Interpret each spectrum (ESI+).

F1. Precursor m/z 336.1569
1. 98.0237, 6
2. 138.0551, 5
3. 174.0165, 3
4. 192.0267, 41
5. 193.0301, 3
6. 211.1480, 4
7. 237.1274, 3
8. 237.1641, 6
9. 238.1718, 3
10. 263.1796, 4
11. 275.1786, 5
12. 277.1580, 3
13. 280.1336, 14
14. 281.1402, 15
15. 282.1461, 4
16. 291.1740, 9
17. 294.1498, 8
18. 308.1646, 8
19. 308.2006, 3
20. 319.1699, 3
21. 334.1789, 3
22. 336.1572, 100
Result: The ion is C19H23NNaO3+. This ion alone may not settle the call. tR 5.3 min.

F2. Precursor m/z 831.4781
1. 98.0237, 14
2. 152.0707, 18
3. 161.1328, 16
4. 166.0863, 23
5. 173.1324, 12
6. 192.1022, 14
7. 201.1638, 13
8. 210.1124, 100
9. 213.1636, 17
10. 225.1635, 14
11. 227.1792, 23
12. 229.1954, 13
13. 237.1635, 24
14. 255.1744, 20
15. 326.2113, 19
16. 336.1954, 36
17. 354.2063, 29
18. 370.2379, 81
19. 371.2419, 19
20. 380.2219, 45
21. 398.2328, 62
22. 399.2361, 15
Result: Tentative composition C48H67N2O10+. tR 5.3 min.
Fragment ions: 98.0237 = C4H4NO2+; 152.0707 = C8H10NO2+; 166.0863 = C9H12NO2+; 192.1022 = C11H14NO2+; 201.1638 = C15H21+; 210.1124 = C11H16NO3+; 213.1636 = C16H21+; 225.1635 = C17H21+; 227.1792 = C17H23+; 229.1954 = C17H25+; 237.1635 = C18H21+; 255.1744 = C18H23O+; 326.2113 = C21H28NO2+; 336.1954 = C22H26NO2+; 354.2063 = C22H28NO3+; 370.2379 = C23H32NO3+; 380.2219 = C24H30NO3+; 398.2328 = C24H32NO4+

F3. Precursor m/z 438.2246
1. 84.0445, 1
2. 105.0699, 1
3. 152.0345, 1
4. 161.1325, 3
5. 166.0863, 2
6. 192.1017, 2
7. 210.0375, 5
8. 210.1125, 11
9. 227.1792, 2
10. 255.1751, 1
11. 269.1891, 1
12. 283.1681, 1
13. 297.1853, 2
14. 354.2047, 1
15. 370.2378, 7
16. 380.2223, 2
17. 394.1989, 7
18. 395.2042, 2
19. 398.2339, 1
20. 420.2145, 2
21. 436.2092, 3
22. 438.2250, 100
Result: Tentative composition C24H33NNaO5+. tR 5.3 min.
Fragment ions: 84.0445 = C4H6NO+; 105.0699 = C8H9+; 152.0345 = C7H6NO3+; 166.0863 = C9H12NO2+; 192.1017 = C11H14NO2+; 210.0375 = C7H9NNaO5+; 210.1125 = C11H16NO3+; 227.1792 = C17H23+; 255.1751 = C18H23O+; 269.1891 = C19H25O+; 297.1853 = C20H25O2+; 354.2047 = C20H29NNaO3+ (C4H4O2 lost); 370.2378 = C23H32NO3+ (CHNaO2 lost); 380.2223 = C24H30NO3+ (H3NaO2 lost); 394.1989 = C22H29NNaO4+ (C2H4O lost); 398.2339 = C24H32NO4+ (HNaO lost); 420.2145 = C24H31NNaO4+ (H2O lost); 438.2250 = C24H33NNaO5+ (precursor)

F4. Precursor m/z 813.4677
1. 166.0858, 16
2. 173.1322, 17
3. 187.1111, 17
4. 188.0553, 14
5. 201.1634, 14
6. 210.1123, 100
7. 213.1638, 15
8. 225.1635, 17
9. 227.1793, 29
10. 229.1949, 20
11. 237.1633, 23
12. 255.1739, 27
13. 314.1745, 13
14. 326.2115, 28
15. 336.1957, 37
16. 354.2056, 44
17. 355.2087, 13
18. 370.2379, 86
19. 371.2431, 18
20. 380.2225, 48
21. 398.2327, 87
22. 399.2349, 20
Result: Formula: undetermined. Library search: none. tR 5.3 min.

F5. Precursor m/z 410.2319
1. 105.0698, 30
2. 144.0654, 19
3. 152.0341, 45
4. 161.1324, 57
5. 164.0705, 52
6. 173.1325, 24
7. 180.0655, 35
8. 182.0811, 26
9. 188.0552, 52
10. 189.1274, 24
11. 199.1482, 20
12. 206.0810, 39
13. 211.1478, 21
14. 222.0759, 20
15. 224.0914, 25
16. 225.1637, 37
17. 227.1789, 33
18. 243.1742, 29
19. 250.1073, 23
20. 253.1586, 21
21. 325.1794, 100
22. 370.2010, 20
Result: Tentative formulas, best first: C25H32NO4+ (94% of fragment height). Assuming C25H32NO4+: fragment formulas: 370.2010 C22H28NO4+, 325.1794 C21H25O3+, 253.1586 C18H21O+, 250.1073 C13H16NO4+, 243.1742 C17H23O+, 227.1789 C17H23+, 225.1637 C17H21+, 224.0914 C11H14NO4+, 222.0759 C11H12NO4+, 211.1478 C16H19+, 206.0810 C11H12NO3+, 199.1482 C15H19+, 189.1274 C13H17O+, 182.0811 C9H12NO3+, 180.0655 C9H10NO3+, 164.0705 C9H10NO2+, 152.0341 C7H6NO3+, 144.0654 C6H10NO3+, 105.0698 C8H9+. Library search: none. tR 5.4 min.

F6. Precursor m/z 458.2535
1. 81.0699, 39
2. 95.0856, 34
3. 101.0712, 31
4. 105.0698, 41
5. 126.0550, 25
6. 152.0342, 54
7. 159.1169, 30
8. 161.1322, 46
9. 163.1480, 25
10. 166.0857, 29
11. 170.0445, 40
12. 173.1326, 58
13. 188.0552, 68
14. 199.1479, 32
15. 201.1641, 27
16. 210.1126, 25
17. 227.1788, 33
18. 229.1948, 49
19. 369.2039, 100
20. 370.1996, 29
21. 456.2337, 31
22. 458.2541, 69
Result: Low-mass fragments fit 163.1480 C12H19+, 126.0550 C6H8NO2+, 105.0698 C8H9+, 101.0712 C4H9N2O+, 95.0856 C7H11+, 81.0699 C6H9+. Formula: undetermined. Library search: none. tR 5.4 min.

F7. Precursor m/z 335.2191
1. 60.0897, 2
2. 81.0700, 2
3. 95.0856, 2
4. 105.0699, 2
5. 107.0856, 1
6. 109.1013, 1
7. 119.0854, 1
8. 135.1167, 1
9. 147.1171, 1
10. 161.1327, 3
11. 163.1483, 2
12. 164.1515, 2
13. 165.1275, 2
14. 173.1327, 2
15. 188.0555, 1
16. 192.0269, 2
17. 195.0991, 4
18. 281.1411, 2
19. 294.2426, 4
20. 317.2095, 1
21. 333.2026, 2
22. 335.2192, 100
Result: Tentative composition C18H32NaO4+. tR 5.4 min.
Fragment ions: 81.0700 = C6H9+; 95.0856 = C7H11+; 105.0699 = C8H9+; 107.0856 = C8H11+; 109.1013 = C8H13+; 119.0854 = C9H11+; 135.1167 = C10H15+; 147.1171 = C11H15+; 163.1483 = C12H19+; 165.1275 = C11H17O+; 195.0991 = C9H16NaO3+; 317.2095 = C18H30NaO3+ (H2O lost); 335.2192 = C18H32NaO4+ (precursor)

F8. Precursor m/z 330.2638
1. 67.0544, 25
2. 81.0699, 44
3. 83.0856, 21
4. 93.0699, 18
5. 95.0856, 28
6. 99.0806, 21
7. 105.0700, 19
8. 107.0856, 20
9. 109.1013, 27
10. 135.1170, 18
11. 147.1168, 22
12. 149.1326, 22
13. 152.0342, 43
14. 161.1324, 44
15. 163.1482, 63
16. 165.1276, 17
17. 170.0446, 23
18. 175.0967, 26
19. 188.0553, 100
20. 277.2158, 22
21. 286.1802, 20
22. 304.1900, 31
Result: Likely formula C18H32O4 ([M+NH4]+, ion C18H36NO4+). tR 5.4 min.
Fragment ions: 67.0544 = C5H7+; 81.0699 = C6H9+; 83.0856 = C6H11+; 93.0699 = C7H9+; 95.0856 = C7H11+; 99.0806 = C6H11O+; 105.0700 = C8H9+; 107.0856 = C8H11+; 109.1013 = C8H13+; 135.1170 = C10H15+; 147.1168 = C11H15+; 149.1326 = C11H17+; 163.1482 = C12H19+; 165.1276 = C11H17O+; 175.0967 = C8H15O4+; 277.2158 = C18H29O2+ (2 H2O + NH3 lost)

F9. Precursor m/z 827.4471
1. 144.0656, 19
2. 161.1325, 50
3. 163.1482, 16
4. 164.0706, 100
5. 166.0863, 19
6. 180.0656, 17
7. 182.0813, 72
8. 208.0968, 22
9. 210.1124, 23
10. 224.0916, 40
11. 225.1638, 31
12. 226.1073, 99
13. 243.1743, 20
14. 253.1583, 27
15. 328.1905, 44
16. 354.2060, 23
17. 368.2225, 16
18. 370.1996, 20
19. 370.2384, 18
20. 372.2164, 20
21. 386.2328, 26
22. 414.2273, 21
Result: Tentative composition C48H63N2O10+. This ion alone may not settle the call. tR 5.5 min.
Fragment ions: 144.0656 = C6H10NO3+; 163.1482 = C12H19+; 164.0706 = C9H10NO2+; 166.0863 = C9H12NO2+; 180.0656 = C9H10NO3+; 182.0813 = C9H12NO3+; 208.0968 = C11H14NO3+; 210.1124 = C11H16NO3+; 224.0916 = C11H14NO4+; 225.1638 = C17H21+; 226.1073 = C11H16NO4+; 243.1743 = C17H23O+; 253.1583 = C18H21O+; 328.1905 = C20H26NO3+; 354.2060 = C22H28NO3+; 368.2225 = C23H30NO3+; 370.1996 = C19H30O7+•; 370.2384 = C23H32NO3+; 372.2164 = C22H30NO4+; 386.2328 = C23H32NO4+; 414.2273 = C24H32NO5+

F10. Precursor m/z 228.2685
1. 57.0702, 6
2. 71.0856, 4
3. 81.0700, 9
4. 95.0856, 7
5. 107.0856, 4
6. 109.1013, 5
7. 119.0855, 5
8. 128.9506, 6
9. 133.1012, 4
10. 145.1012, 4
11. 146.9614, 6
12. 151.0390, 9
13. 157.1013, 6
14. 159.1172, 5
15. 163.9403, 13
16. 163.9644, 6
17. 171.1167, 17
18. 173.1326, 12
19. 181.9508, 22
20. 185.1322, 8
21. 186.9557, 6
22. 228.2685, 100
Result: Tentative composition C15H34N+. tR 5.6 min.

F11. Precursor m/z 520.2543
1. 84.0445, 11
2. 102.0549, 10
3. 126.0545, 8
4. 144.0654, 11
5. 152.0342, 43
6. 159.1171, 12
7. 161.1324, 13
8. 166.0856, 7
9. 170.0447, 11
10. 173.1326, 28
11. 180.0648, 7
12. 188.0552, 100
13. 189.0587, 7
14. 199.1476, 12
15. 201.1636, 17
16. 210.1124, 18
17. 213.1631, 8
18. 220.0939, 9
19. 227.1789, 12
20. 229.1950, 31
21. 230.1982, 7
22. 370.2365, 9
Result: Tentative formulas, best first: C27H38NO9+ (93% of fragment height). Assuming C27H38NO9+: assigned ions: 370.2365 C23H32NO3+, 229.1950 C17H25+, 227.1789 C17H23+, 213.1631 C16H21+, 210.1124 C11H16NO3+, 201.1636 C15H21+, 199.1476 C15H19+, 188.0552 C7H10NO5+, 180.0648 C9H10NO3+, 170.0447 C7H8NO4+, 166.0856 C9H12NO2+, 152.0342 C7H6NO3+. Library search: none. tR 5.6 min.

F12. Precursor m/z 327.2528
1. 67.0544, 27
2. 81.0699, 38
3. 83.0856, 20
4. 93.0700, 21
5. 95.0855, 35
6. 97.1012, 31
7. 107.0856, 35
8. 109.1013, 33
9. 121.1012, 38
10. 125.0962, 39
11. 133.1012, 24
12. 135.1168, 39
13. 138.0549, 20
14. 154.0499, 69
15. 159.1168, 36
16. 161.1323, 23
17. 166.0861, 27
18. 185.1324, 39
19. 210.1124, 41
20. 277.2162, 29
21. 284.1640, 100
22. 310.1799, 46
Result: The ion is C19H35O4+. tR 5.6 min.
Fragment ions: 67.0544 = C5H7+; 81.0699 = C6H9+; 83.0856 = C6H11+; 93.0700 = C7H9+; 95.0855 = C7H11+; 97.1012 = C7H13+; 107.0856 = C8H11+; 109.1013 = C8H13+; 121.1012 = C9H13+; 125.0962 = C8H13O+; 133.1012 = C10H13+; 135.1168 = C10H15+; 277.2162 = C18H29O2+ (CH6O2 lost)

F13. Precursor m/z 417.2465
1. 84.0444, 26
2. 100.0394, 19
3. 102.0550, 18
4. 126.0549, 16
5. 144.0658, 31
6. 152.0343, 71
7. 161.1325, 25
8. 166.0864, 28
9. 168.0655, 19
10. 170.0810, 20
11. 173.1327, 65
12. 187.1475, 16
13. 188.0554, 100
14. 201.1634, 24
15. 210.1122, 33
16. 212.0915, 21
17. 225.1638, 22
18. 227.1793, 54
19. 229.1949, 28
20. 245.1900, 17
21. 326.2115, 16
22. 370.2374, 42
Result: Tentative composition C24H34NO5+. The selected precursor is its M+1 isotope peak. tR 5.6 min.

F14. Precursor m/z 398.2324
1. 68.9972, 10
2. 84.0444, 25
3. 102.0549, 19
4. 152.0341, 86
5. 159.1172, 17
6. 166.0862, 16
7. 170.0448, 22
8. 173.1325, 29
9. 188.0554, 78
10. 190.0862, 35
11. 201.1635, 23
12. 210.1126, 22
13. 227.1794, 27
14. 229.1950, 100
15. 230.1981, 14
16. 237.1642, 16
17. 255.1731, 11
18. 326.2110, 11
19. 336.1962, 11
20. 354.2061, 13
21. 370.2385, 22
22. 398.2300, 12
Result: Likely formula C24H31NO4 ([M+H]+, ion C24H32NO4+). Class: Pyrrolines. tR 5.6 min.
Ranked candidates for C24H31NO4 [M+H]+: Altercrasin E, CC=CC1C=C2C=CC3CC(C)CCC3C2(C)C(=O)C12C(=O)NC(C(C)O)C2=O, p=0.15; CC=CC=CC1C=CC2CC(C)C=CC2C1(C)C(O)=C1C(=O)NC(C(C)O)C1=O (in silico), p=0.10; none of these, p=0.75
Fragment ions: 68.9972 = C3HO2+; 84.0444 = C4H6NO+; 102.0549 = C4H8NO2+; 152.0341 = C7H6NO3+; 166.0862 = C9H12NO2+; 170.0448 = C7H8NO4+; 190.0862 = C11H12NO2+; 201.1635 = C15H21+; 210.1126 = C11H16NO3+; 227.1794 = C17H23+; 229.1950 = C17H25+; 237.1642 = C18H21+; 326.2110 = C21H28NO2+ (C3H4O2 lost); 336.1962 = C22H26NO2+ (C2H6O2 lost); 354.2061 = C22H28NO3+ (C2H4O lost); 370.2385 = C23H32NO3+ (CO lost); 398.2300 = C24H32NO4+ (precursor)

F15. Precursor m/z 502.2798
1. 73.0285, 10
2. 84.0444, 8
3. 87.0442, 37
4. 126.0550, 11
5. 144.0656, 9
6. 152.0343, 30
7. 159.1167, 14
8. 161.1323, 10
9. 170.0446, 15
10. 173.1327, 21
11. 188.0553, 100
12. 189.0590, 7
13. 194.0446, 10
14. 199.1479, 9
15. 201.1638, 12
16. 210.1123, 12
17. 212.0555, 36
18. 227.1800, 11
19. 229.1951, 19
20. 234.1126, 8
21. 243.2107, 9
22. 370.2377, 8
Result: Likely formula C28H39NO7 ([M+H]+, ion C28H40NO7+). tR 5.7 min.
Fragment ions: 73.0285 = C3H5O2+; 84.0444 = C4H6NO+; 87.0442 = C4H7O2+; 126.0550 = C6H8NO2+; 144.0656 = C6H10NO3+; 152.0343 = C7H6NO3+; 170.0446 = C7H8NO4+; 188.0553 = C7H10NO5+; 194.0446 = C9H8NO4+; 199.1479 = C15H19+; 201.1638 = C15H21+; 210.1123 = C11H16NO3+; 212.0555 = C9H10NO5+; 227.1800 = C17H23+; 229.1951 = C17H25+; 234.1126 = C13H16NO3+; 243.2107 = C18H27+; 370.2377 = C23H32NO3+

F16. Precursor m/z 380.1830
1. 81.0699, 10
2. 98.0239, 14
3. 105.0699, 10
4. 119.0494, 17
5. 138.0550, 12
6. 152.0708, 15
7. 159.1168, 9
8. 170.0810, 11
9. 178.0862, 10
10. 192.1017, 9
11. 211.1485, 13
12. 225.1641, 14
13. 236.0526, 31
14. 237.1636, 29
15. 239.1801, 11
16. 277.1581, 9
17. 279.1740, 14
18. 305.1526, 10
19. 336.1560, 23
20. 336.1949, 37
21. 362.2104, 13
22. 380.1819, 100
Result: Likely formula C21H27NO4 ([M+Na]+, ion C21H27NNaO4+). This ion alone may not settle the call. tR 5.7 min.
Fragment ions: 81.0699 = C6H9+; 98.0239 = C4H4NO2+; 105.0699 = C8H9+; 119.0494 = C8H7O+; 138.0550 = C7H8NO2+; 152.0708 = C8H10NO2+; 170.0810 = C8H12NO3+; 178.0862 = C10H12NO2+; 192.1017 = C11H14NO2+; 211.1485 = C16H19+; 225.1641 = C17H21+; 237.1636 = C18H21+; 239.1801 = C18H23+; 277.1581 = C20H21O+; 279.1740 = C20H23O+; 305.1526 = C21H21O2+ (H6NNaO2 lost); 336.1560 = C19H23NNaO3+ (C2H4O lost); 380.1819 = C21H27NNaO4+ (precursor)

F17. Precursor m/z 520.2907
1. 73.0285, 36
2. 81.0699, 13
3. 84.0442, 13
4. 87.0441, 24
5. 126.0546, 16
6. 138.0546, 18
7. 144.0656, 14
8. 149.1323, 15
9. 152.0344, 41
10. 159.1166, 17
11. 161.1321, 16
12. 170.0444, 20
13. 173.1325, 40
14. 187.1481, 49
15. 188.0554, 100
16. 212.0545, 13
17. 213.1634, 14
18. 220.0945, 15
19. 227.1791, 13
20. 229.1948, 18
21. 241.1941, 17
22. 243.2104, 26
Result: Tentative composition C28H42NO8+. tR 5.7 min.
Fragment ions: 73.0285 = C3H5O2+; 81.0699 = C6H9+; 87.0441 = C4H7O2+; 149.1323 = C11H17+; 152.0344 = C7H6NO3+; 170.0444 = C7H8NO4+; 187.1481 = C14H19+; 188.0554 = C7H10NO5+; 212.0545 = C9H10NO5+; 213.1634 = C16H21+; 227.1791 = C17H23+; 229.1948 = C17H25+; 243.2104 = C18H27+

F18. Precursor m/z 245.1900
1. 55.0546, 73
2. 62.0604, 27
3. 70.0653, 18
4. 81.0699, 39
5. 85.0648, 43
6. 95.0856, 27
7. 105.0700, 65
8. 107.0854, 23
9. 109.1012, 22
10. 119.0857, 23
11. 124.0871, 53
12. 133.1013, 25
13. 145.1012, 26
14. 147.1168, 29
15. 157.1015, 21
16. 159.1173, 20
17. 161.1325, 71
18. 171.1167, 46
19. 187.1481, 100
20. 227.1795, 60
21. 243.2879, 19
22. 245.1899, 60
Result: Mass differences fit H2O to 227.1795. Low-mass fragments fit 171.1167 C13H15+, 157.1015 C12H13+, 147.1168 C11H15+, 145.1012 C11H13+, 133.1013 C10H13+, 119.0857 C9H11+, 109.1012 C8H13+, 107.0854 C8H11+, 105.0700 C8H9+, 95.0856 C7H11+, 85.0648 C5H9O+, 81.0699 C6H9+, 55.0546 C4H7+. Formula: undetermined. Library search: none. tR 5.7 min.

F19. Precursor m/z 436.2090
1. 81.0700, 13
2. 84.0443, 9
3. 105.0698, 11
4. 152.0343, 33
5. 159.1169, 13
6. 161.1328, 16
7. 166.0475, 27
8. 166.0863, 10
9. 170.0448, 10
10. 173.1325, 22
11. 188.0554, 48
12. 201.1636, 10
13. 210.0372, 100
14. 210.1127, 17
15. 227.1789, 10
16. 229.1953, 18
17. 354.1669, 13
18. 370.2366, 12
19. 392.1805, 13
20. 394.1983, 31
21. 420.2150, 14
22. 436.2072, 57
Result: Tentative composition C24H29F3NO3+. This scan alone may not settle the call. tR 5.8 min.
Ranked candidates for C24H28F3NO3 [M+H]+: CC1CCC2C(C)(C)C(=O)CCC23Oc2c(cc(C(F)(F)F)c4c2CNC4=O)CC13C, p=0.24; none of these, p=0.76
Fragment ions: 81.0700 = C6H9+; 84.0443 = C4H6NO+; 105.0698 = C8H9+; 152.0343 = C7H6NO3+; 166.0475 = C6H7F3NO+; 166.0863 = C9H12NO2+; 201.1636 = C15H21+; 210.0372 = C7H7F3NO3+; 210.1127 = C11H16NO3+; 227.1789 = C17H23+; 394.1983 = C22H27F3NO2+ (C2H2O lost); 436.2072 = C24H29F3NO3+ (precursor)

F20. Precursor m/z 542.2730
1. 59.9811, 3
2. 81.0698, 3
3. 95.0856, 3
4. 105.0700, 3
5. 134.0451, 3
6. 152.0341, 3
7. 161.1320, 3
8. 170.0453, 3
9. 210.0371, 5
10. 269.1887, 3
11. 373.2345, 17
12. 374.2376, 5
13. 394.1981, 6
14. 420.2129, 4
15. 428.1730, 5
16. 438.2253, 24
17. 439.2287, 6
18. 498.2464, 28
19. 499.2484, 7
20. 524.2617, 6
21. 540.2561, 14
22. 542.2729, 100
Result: Mass differences fit H2O to 524.2617. Low-mass fragments fit 105.0700 C8H9+, 95.0856 C7H11+, 81.0698 C6H9+. Formula: undetermined. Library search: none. tR 5.8 min.

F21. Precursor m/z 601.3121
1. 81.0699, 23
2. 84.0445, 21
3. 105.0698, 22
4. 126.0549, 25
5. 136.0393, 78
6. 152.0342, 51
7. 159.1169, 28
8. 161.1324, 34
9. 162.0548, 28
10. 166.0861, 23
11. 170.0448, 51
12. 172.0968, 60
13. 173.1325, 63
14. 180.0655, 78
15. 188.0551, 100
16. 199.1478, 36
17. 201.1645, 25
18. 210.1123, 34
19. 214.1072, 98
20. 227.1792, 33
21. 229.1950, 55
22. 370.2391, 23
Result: Low-mass fragments fit 172.0968 C8H14NO3+, 170.0448 C7H8NO4+, 126.0549 C6H8NO2+, 105.0698 C8H9+, 84.0445 C4H6NO+, 81.0699 C6H9+. Commonly read as 84.0445 (glutamate or glutamine fragment), though other structures fit. Tentative formulas, best first: C32H45N2O9+ (100% of fragment height). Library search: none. tR 5.8 min.

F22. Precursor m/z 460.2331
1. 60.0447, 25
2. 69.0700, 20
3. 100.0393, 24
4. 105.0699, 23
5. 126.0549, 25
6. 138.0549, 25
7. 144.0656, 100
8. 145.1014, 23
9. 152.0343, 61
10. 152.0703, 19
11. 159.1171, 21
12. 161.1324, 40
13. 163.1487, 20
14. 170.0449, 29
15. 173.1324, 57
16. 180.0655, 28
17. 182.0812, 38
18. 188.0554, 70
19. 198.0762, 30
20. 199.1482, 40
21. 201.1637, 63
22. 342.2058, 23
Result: Tentative composition C25H34NO7+. tR 5.8 min.
Fragment ions: 60.0447 = C2H6NO+; 69.0700 = C5H9+; 100.0393 = C4H6NO2+; 105.0699 = C8H9+; 126.0549 = C6H8NO2+; 138.0549 = C7H8NO2+; 144.0656 = C6H10NO3+; 145.1014 = C11H13+; 152.0343 = C7H6NO3+; 152.0703 = C8H10NO2+; 163.1487 = C12H19+; 170.0449 = C7H8NO4+; 180.0655 = C9H10NO3+; 182.0812 = C9H12NO3+; 188.0554 = C7H10NO5+; 198.0762 = C9H12NO4+; 199.1482 = C15H19+; 201.1637 = C15H21+; 342.2058 = C21H28NO3+

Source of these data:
Organisms in the study include: Alternaria sp. CIGOM4, Penicillium echinulatum CONTIG4, Biatriospora sp. CIGOM2, Penicillium sp. CIGOM10
Acquired on: Q Exactive Plus
Sample metadata: material: fungal solid rice culture extract; extract: methanol-chloroform 1:1, defatted with hexane
Project: SELECTED DEEP SEA SEDIMENT FUNGI CIGOM 20211012
Tags: marine fungi, deep-sea sediments, metabolomics
Repository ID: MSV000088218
